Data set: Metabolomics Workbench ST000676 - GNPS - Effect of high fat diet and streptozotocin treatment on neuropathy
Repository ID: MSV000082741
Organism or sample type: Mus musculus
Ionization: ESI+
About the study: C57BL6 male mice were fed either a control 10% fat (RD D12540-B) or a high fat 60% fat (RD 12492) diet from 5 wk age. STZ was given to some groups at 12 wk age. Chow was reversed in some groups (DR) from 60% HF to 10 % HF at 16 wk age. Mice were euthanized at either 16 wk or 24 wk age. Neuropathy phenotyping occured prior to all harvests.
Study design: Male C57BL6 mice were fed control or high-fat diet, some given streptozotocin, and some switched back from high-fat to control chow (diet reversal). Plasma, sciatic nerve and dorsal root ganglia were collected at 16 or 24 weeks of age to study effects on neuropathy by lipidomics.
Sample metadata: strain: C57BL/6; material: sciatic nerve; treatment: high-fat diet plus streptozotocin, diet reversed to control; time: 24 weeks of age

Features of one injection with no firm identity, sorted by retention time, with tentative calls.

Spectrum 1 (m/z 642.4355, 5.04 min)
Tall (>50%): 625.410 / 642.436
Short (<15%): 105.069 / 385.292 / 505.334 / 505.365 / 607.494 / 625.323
Best ion formula, uncertain: C37H61N3O4P+. A better scan would help confirm this. (p = 0.69).
Peak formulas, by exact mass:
  642.436 = C37H61N3O4P+ (precursor)
  625.410 = C37H58N2O4P+ loss of NH3
  385.292 = C29H37+
  105.069 = C8H9+

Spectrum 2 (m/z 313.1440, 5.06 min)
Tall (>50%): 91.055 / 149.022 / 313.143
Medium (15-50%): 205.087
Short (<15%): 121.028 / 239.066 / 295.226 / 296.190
The ion is C19H21O4+. A better scan would help confirm this.

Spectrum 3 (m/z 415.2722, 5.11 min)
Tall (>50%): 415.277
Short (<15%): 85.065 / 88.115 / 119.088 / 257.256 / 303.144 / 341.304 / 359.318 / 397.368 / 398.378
Unassigned.

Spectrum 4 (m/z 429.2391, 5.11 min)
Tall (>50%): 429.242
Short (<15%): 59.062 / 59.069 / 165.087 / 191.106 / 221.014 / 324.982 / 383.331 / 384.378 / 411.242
Best ion formula, uncertain: C24H38KO4+. This ion alone may not settle the call.

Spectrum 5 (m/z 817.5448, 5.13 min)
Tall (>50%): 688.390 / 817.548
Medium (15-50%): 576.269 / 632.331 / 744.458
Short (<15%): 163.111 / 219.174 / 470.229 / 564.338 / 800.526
Best ion formula, uncertain: C48H73N4O7+. A better scan would help confirm this. (p = 0.71).
Peak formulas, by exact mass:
  817.548 = C48H73N4O7+ (precursor)
  800.526 = C48H70N3O7+ loss of NH3
  744.458 = C44H62N3O7+ loss of C4H11N
  632.331 = C36H46N3O7+ loss of C12H27N
  576.269 = C32H38N3O7+
  470.229 = C25H32N3O6+
  219.174 = C15H23O+
  163.111 = C11H15O+

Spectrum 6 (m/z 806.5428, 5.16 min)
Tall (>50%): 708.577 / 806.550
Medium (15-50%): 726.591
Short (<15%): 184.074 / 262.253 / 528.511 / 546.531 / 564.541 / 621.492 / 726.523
A weak lead: SHexCer 36:2;O2, C42H79NO11S, [M+H]+. (p = 0.52).
Peak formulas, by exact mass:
  806.550 = C42H80NO11S+ (precursor)
  726.591 = C42H80NO8+ loss of SO3
  726.523 = C37H76NO10S+ loss of C5H4O
  708.577 = C42H78NO7+ loss of H2O4S
  262.253 = C18H32N+

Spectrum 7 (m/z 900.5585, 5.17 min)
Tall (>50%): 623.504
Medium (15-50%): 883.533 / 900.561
Likely formula C47H79O13P ([M+NH4]+, ion C47H83NO13P+). Class: Glycerophospholipids. (p = 0.90).
Peak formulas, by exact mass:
  900.561 = C47H83NO13P+ (precursor)
  883.533 = C47H80O13P+ loss of NH3

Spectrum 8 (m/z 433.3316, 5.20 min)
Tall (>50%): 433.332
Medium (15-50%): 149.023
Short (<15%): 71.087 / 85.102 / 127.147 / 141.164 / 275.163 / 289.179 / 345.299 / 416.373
Likely formula C27H44O4 ([M+H]+, ion C27H45O4+). Class: Benzene and substituted derivatives. (p = 0.98).
Peak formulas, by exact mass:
  433.332 = C27H45O4+ (precursor)
  345.299 = C20H41O4+ loss of C7H4
  289.179 = C18H25O3+ loss of C9H20O
  275.163 = C17H23O3+ loss of C10H22O
  149.023 = C8H5O3+
  141.164 = C10H21+
  127.147 = C9H19+
  85.102 = C6H13+
Possible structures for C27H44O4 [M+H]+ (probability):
  2-O-decyl 1-O-nonyl benzene-1,2-dicarboxylate, CCCCCCCCCCOC(=O)c1ccccc1C(=O)OCCCCCCCCC, p=0.30
  CC(C)CCCCCCCOC(=O)c1ccccc1C(=O)OCCCCCCC(C)C, p=0.03
  CC(CCCOC(=O)c1ccccc1C(=O)OCCC(C)CC(C)(C)C)CC(C)(C)C (in silico), p=0.03
  other, p=0.64

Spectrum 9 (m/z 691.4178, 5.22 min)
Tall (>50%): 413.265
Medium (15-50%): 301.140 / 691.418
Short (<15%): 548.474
Best ion formula, uncertain: C40H60NaO8+. A better scan would help confirm this. (p = 0.86).
Peak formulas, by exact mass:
  691.418 = C40H60NaO8+ (precursor)
  413.265 = C24H38NaO4+
  301.140 = C16H22NaO4+

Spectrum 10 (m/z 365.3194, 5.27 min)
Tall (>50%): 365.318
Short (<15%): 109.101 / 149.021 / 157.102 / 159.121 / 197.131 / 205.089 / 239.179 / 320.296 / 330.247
Low-mass fragments fit 157.102 C12H13+.

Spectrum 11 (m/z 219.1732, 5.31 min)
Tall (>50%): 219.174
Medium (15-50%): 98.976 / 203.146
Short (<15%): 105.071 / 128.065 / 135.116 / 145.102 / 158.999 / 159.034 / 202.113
The ion is C15H23O+. A better scan would help confirm this.

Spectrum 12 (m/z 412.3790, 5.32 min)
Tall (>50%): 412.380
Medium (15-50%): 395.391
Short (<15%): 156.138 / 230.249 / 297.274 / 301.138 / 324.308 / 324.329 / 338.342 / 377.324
The ion is C25H50NO3+. A better scan would help confirm this.

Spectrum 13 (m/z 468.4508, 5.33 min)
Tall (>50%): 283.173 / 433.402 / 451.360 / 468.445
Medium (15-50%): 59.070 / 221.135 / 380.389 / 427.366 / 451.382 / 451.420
Not annotated.

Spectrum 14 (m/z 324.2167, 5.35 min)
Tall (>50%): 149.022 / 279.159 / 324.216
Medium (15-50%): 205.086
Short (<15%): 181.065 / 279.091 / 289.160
Best ion formula, uncertain: C18H30NO4+. A better scan would help confirm this.

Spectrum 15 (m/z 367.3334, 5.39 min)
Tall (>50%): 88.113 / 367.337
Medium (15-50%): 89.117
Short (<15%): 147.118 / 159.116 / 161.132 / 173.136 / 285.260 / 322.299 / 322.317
Low-mass fragments fit 161.132 C12H17+, 147.118 C11H15+, 88.113 C5H14N+.

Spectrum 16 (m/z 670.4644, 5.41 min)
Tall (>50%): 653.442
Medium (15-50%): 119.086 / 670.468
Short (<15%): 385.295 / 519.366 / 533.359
Likely formula C40H60O7 ([M+NH4]+, ion C40H64NO7+). (p = 0.78).
Peak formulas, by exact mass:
  670.468 = C40H64NO7+ (precursor)
  653.442 = C40H61O7+ loss of NH3
  519.366 = C31H51O6+ loss of C9H13NO
  119.086 = C9H11+
Possible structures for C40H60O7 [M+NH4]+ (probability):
  CCCCCCCCCCCCCCCCCC(=O)OCC(O)C1OC(c2ccc(C)cc2)OC2COC(c3ccc(C)cc3)OC21, p=0.30
  CCCCCCCCCCCCCCCCCC(=O)OCC(O)C1OC(c2ccc(C)c(C)c2)OC2COC(c3ccccc3)OC21 (in silico), p=0.03
  CCCCCCCCCCCCCCCC(=O)OCC(O)C1OC(c2ccc(CC)cc2)OC2COC(c3ccc(CC)cc3)OC21 (in silico), p=0.03
  other, p=0.64

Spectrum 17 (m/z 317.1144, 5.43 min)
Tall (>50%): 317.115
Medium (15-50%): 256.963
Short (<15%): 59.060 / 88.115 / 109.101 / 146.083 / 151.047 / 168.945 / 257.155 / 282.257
Best ion formula, uncertain: C16H22KO4+. This ion alone may not settle the call.

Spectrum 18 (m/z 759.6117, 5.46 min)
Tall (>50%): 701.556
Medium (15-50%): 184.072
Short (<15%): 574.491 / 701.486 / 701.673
Best ion formula, uncertain: C44H85N2NaO4P+. A better scan would help confirm this.

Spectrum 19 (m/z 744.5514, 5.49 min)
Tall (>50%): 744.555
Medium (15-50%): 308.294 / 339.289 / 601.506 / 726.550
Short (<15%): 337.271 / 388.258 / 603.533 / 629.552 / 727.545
Best ion formula, uncertain: C41H79NO8P+.

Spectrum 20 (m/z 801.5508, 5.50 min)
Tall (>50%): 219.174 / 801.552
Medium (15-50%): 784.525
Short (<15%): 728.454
[M+NH4]+ of C48H69N3O6; best candidate, uncertain: Irganox 3114, CC(C)(C)c1cc(Cn2c(=O)n(Cc3cc(C(C)(C)C)c(O)c(C(C)(C)C)c3)c(=O)n(Cc3cc(C(C)(C)C)c(O)c(C(C)(C)C)c3)c2=O)cc(C(C)(C)C)c1O. Class: Benzene and substituted derivatives. (p = 0.66).
Peak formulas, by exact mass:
  801.552 = C48H73N4O6+ (precursor)
  784.525 = C48H70N3O6+ loss of NH3
  219.174 = C15H23O+
Possible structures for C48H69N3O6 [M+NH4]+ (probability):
  Irganox 3114, CC(C)(C)c1cc(Cn2c(=O)n(Cc3cc(C(C)(C)C)c(O)c(C(C)(C)C)c3)c(=O)n(Cc3cc(C(C)(C)C)c(O)c(C(C)(C)C)c3)c2=O)cc(C(C)(C)C)c1O, p=0.66
  other, p=0.34

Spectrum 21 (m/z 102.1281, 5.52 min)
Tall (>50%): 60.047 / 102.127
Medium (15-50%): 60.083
Best ion formula, uncertain: C6H16N+.

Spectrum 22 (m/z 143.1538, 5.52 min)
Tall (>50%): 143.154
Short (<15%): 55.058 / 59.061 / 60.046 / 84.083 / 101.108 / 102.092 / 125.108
Likely formula C8H18N2 ([M+H]+, ion C8H19N2+). (p = 0.87).
Peak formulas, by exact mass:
  143.154 = C8H19N2+ (precursor)
  101.108 = C5H13N2+ loss of C3H6
  59.061 = C2H7N2+ loss of C6H12
Possible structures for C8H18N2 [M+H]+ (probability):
  N,N'-di(propan-2-yl)ethene-1,2-diamine, CC(C)NC=CNC(C)C, p=0.06
  N,N'-di(propan-2-yl)ethanimidamide, CC(=NC(C)C)NC(C)C, p=0.06
  other, p=0.88

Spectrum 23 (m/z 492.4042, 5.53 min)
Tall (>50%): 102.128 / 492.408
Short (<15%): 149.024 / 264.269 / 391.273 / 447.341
Best ion formula, uncertain: C30H54NO4+. (p = 0.78).
Peak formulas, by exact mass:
  492.408 = C30H54NO4+ (precursor)
  264.269 = C18H34N+
  149.024 = C8H5O3+
  102.128 = C6H16N+

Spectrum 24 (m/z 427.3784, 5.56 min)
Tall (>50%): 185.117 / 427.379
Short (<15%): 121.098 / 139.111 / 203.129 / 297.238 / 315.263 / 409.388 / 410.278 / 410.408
Likely formula C26H50O4 ([M+H]+, ion C26H51O4+). Class: Fatty Acyls. A better scan would help confirm this. (p = 0.85).
Peak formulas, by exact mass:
  427.379 = C26H51O4+ (precursor)
  203.129 = C10H19O4+
  185.117 = C10H17O3+
  139.111 = C9H15O+
Possible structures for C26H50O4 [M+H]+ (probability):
  Dioctyl sebacate, CCCCCCCCOC(=O)CCCCCCCCC(=O)OCCCCCCCC, p=0.29
  bis (2ethylhexyl) sebacate, CCCCC(CC)COC(=O)CCCCCCCCC(=O)OCC(CC)CCCC, p=0.11
  bis(2-ethylhexyl) 2-methylnonanedioate, CCCCC(CC)COC(=O)CCCCCCC(C)C(=O)OCC(CC)CCCC, p=0.05
  10-O-(2-ethylhexyl) 1-O-octyl decanedioate, CCCCCCCCOC(=O)CCCCCCCCC(=O)OCC(CC)CCCC, p=0.04
  other, p=0.51

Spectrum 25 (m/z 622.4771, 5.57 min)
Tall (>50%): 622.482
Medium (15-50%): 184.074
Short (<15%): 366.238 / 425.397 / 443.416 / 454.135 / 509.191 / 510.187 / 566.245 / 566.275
Likely formula C33H68NO7P ([M+H]+, ion C33H69NO7P+).

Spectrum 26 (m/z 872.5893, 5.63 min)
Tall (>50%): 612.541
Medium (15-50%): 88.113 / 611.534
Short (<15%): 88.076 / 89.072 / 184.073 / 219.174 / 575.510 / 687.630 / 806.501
Low-mass fragments fit 89.072 C3H9N2O+, 88.113 C5H14N+.

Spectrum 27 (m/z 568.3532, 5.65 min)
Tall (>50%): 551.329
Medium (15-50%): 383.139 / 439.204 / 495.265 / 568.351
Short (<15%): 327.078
Likely formula C34H47O4P ([M+NH4]+, ion C34H51NO4P+). (p = 0.90).
Peak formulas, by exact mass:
  568.351 = C34H51NO4P+ (precursor)
  551.329 = C34H48O4P+ loss of NH3
  495.265 = C30H40O4P+ loss of C4H11N
  439.204 = C26H32O4P+ loss of C8H19N
  383.139 = C22H24O4P+ loss of C12H27N
  327.078 = C18H16O4P+
Possible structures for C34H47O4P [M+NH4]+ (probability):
  bis(2,4-ditert-butylphenyl) phenyl phosphate, CC(C)(C)c1ccc(OP(=O)(Oc2ccccc2)Oc2ccc(C(C)(C)C)cc2C(C)(C)C)c(C(C)(C)C)c1, p=0.22
  CC(C)(C)c1ccc(OP(=O)(Oc2ccc(C(C)(C)C)cc2)Oc2ccc(C(C)(C)C)cc2C(C)(C)C)cc1 (in silico), p=0.12
  other, p=0.66

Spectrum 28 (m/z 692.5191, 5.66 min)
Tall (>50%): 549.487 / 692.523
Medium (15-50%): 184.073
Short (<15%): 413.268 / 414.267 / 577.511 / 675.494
Likely formula C37H71O8P ([M+NH4]+, ion C37H75NO8P+). (p = 0.92).
Peak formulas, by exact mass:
  692.523 = C37H75NO8P+ (precursor)
  675.494 = C37H72O8P+ loss of NH3
  549.487 = C35H65O4+ loss of C2H10NO4P
  413.268 = C19H42O7P+
  184.073 = C5H15NO4P+
Possible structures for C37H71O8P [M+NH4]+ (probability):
  CCCCCCCCC=CCCCCCCCC(=O)OC(COC(=O)CCCCCCCCCCCCC)COP(=O)(O)OCC, p=0.18
  CCCCCCC=CCCCCCCCC(=O)OC(COC(=O)CCCCCCCCCCCCCCC)COP(=O)(O)OCC, p=0.15
  CCCCCCCC=CCCCCCCCC(=O)OC(COC(=O)CCCCCCCCCCCCCC)COP(=O)(O)OCC, p=0.08
  CCCCCCCCC=CCCCCCCCCCC(=O)OC(COC(=O)CCCCCCCCCCC)COP(=O)(O)OCC, p=0.04
  CCCCCC=CCCCCCCCC(=O)OC(COC(=O)CCCCCCCCCCCCCCCC)COP(=O)(O)OCC, p=0.04
  other, p=0.51

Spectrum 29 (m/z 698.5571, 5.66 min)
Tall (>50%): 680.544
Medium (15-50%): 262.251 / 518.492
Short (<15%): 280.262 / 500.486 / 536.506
A weak lead: HexCer 34:2;O2, C40H75NO8, [M+H]+. (p = 0.52).
Peak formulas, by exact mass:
  680.544 = C40H74NO7+ loss of H2O
  536.506 = C34H66NO3+ loss of C6H10O5
  518.492 = C34H64NO2+ loss of C6H12O6
  500.486 = C34H62NO+ loss of C6H14O7

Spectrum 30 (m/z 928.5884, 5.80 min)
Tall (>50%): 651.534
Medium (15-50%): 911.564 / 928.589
A weak lead: PI 40:6, C49H83O13P, [M+NH4]+. (p = 0.58).
Peak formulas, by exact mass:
  928.589 = C49H87NO13P+ (precursor)
  911.564 = C49H84O13P+ loss of NH3

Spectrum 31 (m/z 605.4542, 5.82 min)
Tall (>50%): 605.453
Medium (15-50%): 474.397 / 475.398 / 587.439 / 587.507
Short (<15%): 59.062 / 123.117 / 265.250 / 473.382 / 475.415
Best ion formula, uncertain: C32H65N2O6S+. This ion alone may not settle the call. (p = 0.81).
Peak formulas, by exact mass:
  605.453 = C32H65N2O6S+ (precursor)
  123.117 = C9H15+

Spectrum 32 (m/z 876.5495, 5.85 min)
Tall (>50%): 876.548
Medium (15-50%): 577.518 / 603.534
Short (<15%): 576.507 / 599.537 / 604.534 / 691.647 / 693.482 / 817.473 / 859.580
Likely the lipid PC 42:10 (C50H80NO8P, [M+Na]+). A better scan would help confirm this. (p = 0.79).
Peak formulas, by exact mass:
  876.548 = C50H80NNaO8P+ (precursor)
  817.473 = C47H71NaO8P+ loss of C3H9N
  604.534 = C38H70NO4+

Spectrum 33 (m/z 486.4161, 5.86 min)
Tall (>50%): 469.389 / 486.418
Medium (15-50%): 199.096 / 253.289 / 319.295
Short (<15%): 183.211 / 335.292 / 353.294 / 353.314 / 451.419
Likely formula C28H52O5 ([M+NH4]+, ion C28H56NO5+). (p = 0.88).
Peak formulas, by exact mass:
  486.418 = C28H56NO5+ (precursor)
  469.389 = C28H53O5+ loss of NH3
  253.289 = C18H37+
  199.096 = C10H15O4+
  183.211 = C13H27+

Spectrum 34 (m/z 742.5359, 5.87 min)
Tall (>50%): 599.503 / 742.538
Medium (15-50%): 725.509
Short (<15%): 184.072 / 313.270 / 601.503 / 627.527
Tentatively CCCCCC=CCC=CCC=CCC=CCCCC(=O)OC(COC(=O)CCCCCCCCCCCCCCC)COP(=O)(O)OCC or a related isomer (C41H73O8P, [M+NH4]+). (p = 0.51).
Peak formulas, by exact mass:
  742.538 = C41H77NO8P+ (precursor)
  725.509 = C41H74O8P+ loss of NH3
  599.503 = C39H67O4+ loss of C2H10NO4P
Possible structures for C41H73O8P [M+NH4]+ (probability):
  CCCCCC=CCC=CCC=CCC=CCCCC(=O)OC(COC(=O)CCCCCCCCCCCCCCC)COP(=O)(O)OCC, p=0.51
  CCCCCC=CCC=CCC=CCC=CCCCC(=O)OCC(COP(=O)(O)OCC)OC(=O)CCCCCCCCCCCCCCC (in silico), p=0.03
  other, p=0.46
